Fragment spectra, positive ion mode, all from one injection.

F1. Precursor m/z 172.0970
87.0441 <10000>[C4H7O2+]  101.0598 <364>  130.9667 <536>  148.9771 <1320>  172.0971 <2258>[C8H14NO3+ (precursor)]
Assignment: Best ion formula, uncertain: C8H14NO3+. May be an in-source fragment. (p = 0.82). tR 3.3 min.

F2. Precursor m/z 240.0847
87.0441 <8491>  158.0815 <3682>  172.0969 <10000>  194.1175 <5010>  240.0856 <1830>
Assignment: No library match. No confident formula. Low-mass fragments fit 172.0969 C8H14NO3+, 158.0815 C7H12NO3+, 87.0441 C4H7O2+. tR 3.3 min.

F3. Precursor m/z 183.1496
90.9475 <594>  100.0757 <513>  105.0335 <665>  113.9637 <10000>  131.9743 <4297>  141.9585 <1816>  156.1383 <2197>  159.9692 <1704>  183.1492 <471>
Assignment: Composition C10H19N2O+; not identified further. This scan alone may not settle the call. Much of the strong signal is not assigned to this ion. tR 3.3 min.

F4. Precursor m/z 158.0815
78.9972 <281>  86.0602 <3101>[C4H8NO+]  87.0441 <8029>[C4H7O2+]  97.0076 <3332>  102.0913 <6356>[C5H12NO+]  106.9920 <4131>  112.0758 <1685>[C6H10NO+]  116.0703 <251>  125.0025 <8323>  158.0815 <10000>[C7H12NO3+ (precursor)]
Assignment: Best ion formula, uncertain: C7H12NO3+. (p = 0.76). tR 3.3 min.

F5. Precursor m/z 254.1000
86.0600 <457>[C4H8NO+]  87.0441 <5469>[C4H7O2+]  101.0596 <938>[C5H9O2+]  172.0969 <10000>[C8H14NO3+]  186.1131 <1865>[C9H16NO3+]  194.0787 <410>[C8H13NNaO3+]  254.0994 <1772>[C10H17NNaO5+ (precursor)]
Assignment: [M+Na]+ of C10H17NO5; best candidate, uncertain: 2-[acetyl(2-acetyloxyethyl)amino]ethyl acetate, CC(=O)OCCN(CCOC(C)=O)C(C)=O. Likely class: Carboxylic acids and derivatives. (p = 0.65). tR 3.3 min.
Possible structures for C10H17NO5 [M+Na]+ (probability): 2-[acetyl(2-acetyloxyethyl)amino]ethyl acetate, CC(=O)OCCN(CCOC(C)=O)C(C)=O: 0.65; something else: 0.35

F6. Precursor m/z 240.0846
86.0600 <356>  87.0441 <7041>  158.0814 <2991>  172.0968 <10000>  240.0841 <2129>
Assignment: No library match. Candidate ion formulas, none certain: C9H15NNaO5+ 0.19. Low-mass fragments fit 172.0968 C8H14NO3+, 158.0814 C7H12NO3+, 87.0441 C4H7O2+. tR 3.4 min.

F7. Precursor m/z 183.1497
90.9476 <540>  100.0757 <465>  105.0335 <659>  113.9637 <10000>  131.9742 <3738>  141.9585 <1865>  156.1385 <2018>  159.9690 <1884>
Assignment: Composition C10H19N2O+; not identified further. This scan alone may not settle the call. Much of the strong signal is not assigned to this ion. tR 3.4 min.

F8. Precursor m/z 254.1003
87.0441 <5996>[C4H7O2+]  101.0597 <1261>[C5H9O2+]  172.0968 <10000>[C8H14NO3+]  186.1121 <1545>[C9H16NO3+]  194.0786 <304>  254.0990 <2146>[C10H17NNaO5+ (precursor)]
Assignment: [M+Na]+ of C10H17NO5; best candidate, uncertain: 2-[acetyl(2-acetyloxyethyl)amino]ethyl acetate, CC(=O)OCCN(CCOC(C)=O)C(C)=O. Likely class: Carboxylic acids and derivatives. (p = 0.65). tR 3.4 min.
Possible structures for C10H17NO5 [M+Na]+ (probability): 2-[acetyl(2-acetyloxyethyl)amino]ethyl acetate, CC(=O)OCCN(CCOC(C)=O)C(C)=O: 0.65; something else: 0.35

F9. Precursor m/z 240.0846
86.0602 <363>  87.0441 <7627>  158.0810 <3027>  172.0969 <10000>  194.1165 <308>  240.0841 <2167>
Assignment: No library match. Candidate ion formulas, none certain: C9H15NNaO5+ 0.19. Low-mass fragments fit 172.0969 C8H14NO3+, 87.0441 C4H7O2+. tR 3.5 min.

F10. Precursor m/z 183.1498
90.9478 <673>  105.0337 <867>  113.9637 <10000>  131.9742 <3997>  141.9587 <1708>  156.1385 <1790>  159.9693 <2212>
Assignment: Composition C10H19N2O+; not identified further. This scan alone may not settle the call. Much of the strong signal is not assigned to this ion. tR 3.5 min.

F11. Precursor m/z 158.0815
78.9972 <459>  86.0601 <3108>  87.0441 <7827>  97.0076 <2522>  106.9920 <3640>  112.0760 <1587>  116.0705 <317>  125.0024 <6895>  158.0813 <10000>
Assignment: Best ion formula, uncertain: C7H12NO3+. tR 3.5 min.

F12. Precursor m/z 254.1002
87.0441 <5986>[C4H7O2+]  101.0596 <497>[C5H9O2+]  172.0968 <10000>[C8H14NO3+]  186.1124 <1582>[C9H16NO3+]  254.0997 <1927>[C10H17NNaO5+ (precursor)]
Assignment: [M+Na]+ of C10H17NO5; best candidate, uncertain: 2-[acetyl(2-acetyloxyethyl)amino]ethyl acetate, CC(=O)OCCN(CCOC(C)=O)C(C)=O. Likely class: Carboxylic acids and derivatives. (p = 0.65). tR 3.5 min.
Possible structures for C10H17NO5 [M+Na]+ (probability): 2-[acetyl(2-acetyloxyethyl)amino]ethyl acetate, CC(=O)OCCN(CCOC(C)=O)C(C)=O: 0.65; something else: 0.35

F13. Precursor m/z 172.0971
86.0601 <300>  87.0441 <10000>[C4H7O2+]  101.0598 <328>  130.9664 <459>  148.9771 <1174>  172.0968 <2510>[C8H14NO3+ (precursor)]
Assignment: Best ion formula, uncertain: C8H14NO3+. May be an in-source fragment. (p = 0.82). tR 3.5 min.

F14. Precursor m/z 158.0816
86.0601 <3469>[C4H8NO+]  87.0441 <8730>[C4H7O2+]  97.0078 <2134>  98.0965 <304>  106.9919 <3157>  112.0758 <1436>[C6H10NO+]  116.0705 <305>  125.0026 <6196>  158.0814 <10000>[C7H12NO3+ (precursor)]
Assignment: Best ion formula, uncertain: C7H12NO3+. (p = 0.76). tR 3.6 min.

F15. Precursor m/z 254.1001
87.0441 <6089>[C4H7O2+]  101.0596 <1201>[C5H9O2+]  172.0969 <10000>[C8H14NO3+]  186.1124 <1677>[C9H16NO3+]  194.0788 <634>[C8H13NNaO3+]  254.0988 <2057>[C10H17NNaO5+ (precursor)]
Assignment: [M+Na]+ of C10H17NO5; best candidate, uncertain: 2-[acetyl(2-acetyloxyethyl)amino]ethyl acetate, CC(=O)OCCN(CCOC(C)=O)C(C)=O. Likely class: Carboxylic acids and derivatives. (p = 0.65). tR 3.6 min.
Possible structures for C10H17NO5 [M+Na]+ (probability): 2-[acetyl(2-acetyloxyethyl)amino]ethyl acetate, CC(=O)OCCN(CCOC(C)=O)C(C)=O: 0.65; something else: 0.35

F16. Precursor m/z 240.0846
87.0442 <7617>[C4H7O2+]  158.0811 <3342>[C7H12NO3+]  172.0969 <10000>[C8H14NO3+]  180.0621 <327>  240.0838 <1752>[C9H15NNaO5+ (precursor)]
Assignment: Likely formula C9H15NO5 ([M+Na]+, ion C9H15NNaO5+). Likely class: Carboxylic acids and derivatives. This ion alone may not settle the call. (p = 0.89). tR 3.6 min.

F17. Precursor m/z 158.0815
86.0601 <3621>[C4H8NO+]  87.0441 <10000>[C4H7O2+]  97.0076 <2493>  106.9919 <2537>  112.0757 <1798>[C6H10NO+]  125.0025 <5234>  158.0812 <9795>[C7H12NO3+ (precursor)]
Assignment: Best ion formula, uncertain: C7H12NO3+. (p = 0.76). tR 3.7 min.

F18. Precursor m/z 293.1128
90.9764 <497>  97.9515 <409>  101.0596 <2098>[C5H9O2+]  138.0545 <547>[C7H8NO2+]  166.0499 <8232>[C8H8NO3+]  293.1127 <10000>[C14H17N2O5+ (precursor)]
Assignment: Best ion formula, uncertain: C14H17N2O5+. (p = 0.60). tR 3.7 min.

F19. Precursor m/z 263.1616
80.0071 <555>  87.0442 <1388>[C4H7O2+]  141.9659 <658>  158.0812 <10000>[C7H12NO3+]  172.0966 <1226>[C8H14NO3+]  202.1441 <1082>[C10H20NO3+]  206.1173 <8472>  263.1614 <679>[C11H23N2O5+ (precursor)]
Assignment: Best ion formula, uncertain: C11H23N2O5+. This scan alone may not settle the call. (p = 0.59). tR 3.7 min.

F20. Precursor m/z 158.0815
78.9972 <363>  86.0601 <3274>[C4H8NO+]  87.0441 <9946>[C4H7O2+]  97.0077 <2170>  98.0960 <302>  106.9920 <2096>  112.0755 <1610>[C6H10NO+]  116.0707 <367>  125.0025 <5186>  158.0813 <10000>[C7H12NO3+ (precursor)]
Assignment: Best ion formula, uncertain: C7H12NO3+. (p = 0.76). tR 3.8 min.

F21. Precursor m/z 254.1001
87.0441 <6230>[C4H7O2+]  101.0598 <1124>[C5H9O2+]  172.0968 <10000>[C8H14NO3+]  186.1122 <1639>[C9H16NO3+]  194.0790 <363>  208.1328 <1141>  254.0991 <2089>[C10H17NNaO5+ (precursor)]
Assignment: [M+Na]+ of C10H17NO5; best candidate, uncertain: 2-[acetyl(2-acetyloxyethyl)amino]ethyl acetate, CC(=O)OCCN(CCOC(C)=O)C(C)=O. (p = 0.65). tR 3.8 min.
Possible structures for C10H17NO5 [M+Na]+ (probability): 2-[acetyl(2-acetyloxyethyl)amino]ethyl acetate, CC(=O)OCCN(CCOC(C)=O)C(C)=O: 0.65; something else: 0.35

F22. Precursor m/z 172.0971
87.0442 <10000>[C4H7O2+]  101.0598 <309>  130.9664 <343>  148.9774 <1038>  172.0971 <2576>[C8H14NO3+ (precursor)]
Assignment: Composition C8H14NO3+; not identified further. This scan alone may not settle the call. (p = 0.97). tR 3.8 min.

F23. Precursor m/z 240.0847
87.0441 <6934>[C4H7O2+]  158.0811 <2812>[C7H12NO3+]  172.0969 <10000>[C8H14NO3+]  240.0840 <1595>[C9H15NNaO5+ (precursor)]
Assignment: Likely formula C9H15NO5 ([M+Na]+, ion C9H15NNaO5+). Likely class: Carboxylic acids and derivatives. This ion alone may not settle the call. (p = 0.87). tR 3.8 min.

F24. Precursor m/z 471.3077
81.0698 <353>  84.0807 <410>[C5H10N+]  102.0914 <10000>[C5H12NO+]  123.1167 <1293>[C9H15+]  184.1690 <391>  336.3993 <325>  471.3062 <5474>[C24H43N2O7+ (precursor)]
Assignment: Likely formula C24H42N2O7 ([M+H]+, ion C24H43N2O7+). (p = 0.79). tR 3.8 min.

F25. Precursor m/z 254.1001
87.0441 <5889>[C4H7O2+]  101.0597 <1013>[C5H9O2+]  158.0812 <332>  172.0968 <10000>[C8H14NO3+]  186.1125 <1504>[C9H16NO3+]  194.0785 <342>  254.1000 <1909>[C10H17NNaO5+ (precursor)]
Assignment: [M+Na]+ of C10H17NO5; best candidate, uncertain: 2-[acetyl(2-acetyloxyethyl)amino]ethyl acetate, CC(=O)OCCN(CCOC(C)=O)C(C)=O. Likely class: Carboxylic acids and derivatives. (p = 0.65). tR 3.9 min.
Possible structures for C10H17NO5 [M+Na]+ (probability): 2-[acetyl(2-acetyloxyethyl)amino]ethyl acetate, CC(=O)OCCN(CCOC(C)=O)C(C)=O: 0.65; something else: 0.35

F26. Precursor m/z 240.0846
86.0599 <461>[C4H8NO+]  87.0441 <6831>[C4H7O2+]  158.0813 <2654>[C7H12NO3+]  172.0968 <10000>[C8H14NO3+]  240.0834 <1304>[C9H15NNaO5+ (precursor)]
Assignment: Likely formula C9H15NO5 ([M+Na]+, ion C9H15NNaO5+). Likely class: Carboxylic acids and derivatives. This ion alone may not settle the call. (p = 0.88). tR 3.9 min.

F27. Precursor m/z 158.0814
86.0601 <2647>[C4H8NO+]  87.0441 <8809>[C4H7O2+]  97.0077 <1228>  102.0913 <4516>[C5H12NO+]  106.9919 <1423>  112.0756 <1756>[C6H10NO+]  125.0026 <3203>  141.1383 <287>  158.0814 <10000>[C7H12NO3+ (precursor)]
Assignment: Best ion formula, uncertain: C7H12NO3+. (p = 0.76). tR 4.0 min.

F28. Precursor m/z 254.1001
87.0441 <6157>[C4H7O2+]  101.0598 <906>[C5H9O2+]  172.0968 <10000>[C8H14NO3+]  186.1121 <1527>[C9H16NO3+]  194.0792 <671>[C8H13NNaO3+]  254.0997 <2488>[C10H17NNaO5+ (precursor)]
Assignment: [M+Na]+ of C10H17NO5; best candidate, uncertain: 2-[acetyl(2-acetyloxyethyl)amino]ethyl acetate, CC(=O)OCCN(CCOC(C)=O)C(C)=O. Likely class: Carboxylic acids and derivatives. (p = 0.65). tR 4.0 min.
Possible structures for C10H17NO5 [M+Na]+ (probability): 2-[acetyl(2-acetyloxyethyl)amino]ethyl acetate, CC(=O)OCCN(CCOC(C)=O)C(C)=O: 0.65; something else: 0.35

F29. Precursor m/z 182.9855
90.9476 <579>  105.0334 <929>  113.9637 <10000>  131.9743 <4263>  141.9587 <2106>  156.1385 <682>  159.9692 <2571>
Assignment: Reads as inorganic or metal-containing ion. (p = 0.80). tR 4.1 min.

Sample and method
Organism or sample type: Zea mays
MS platform: Q-Exactive
Preparation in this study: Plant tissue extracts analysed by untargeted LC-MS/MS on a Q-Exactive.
Material: root
Time: time point T4
Treatment: uninoculated control
Title: Corn Time Laps II
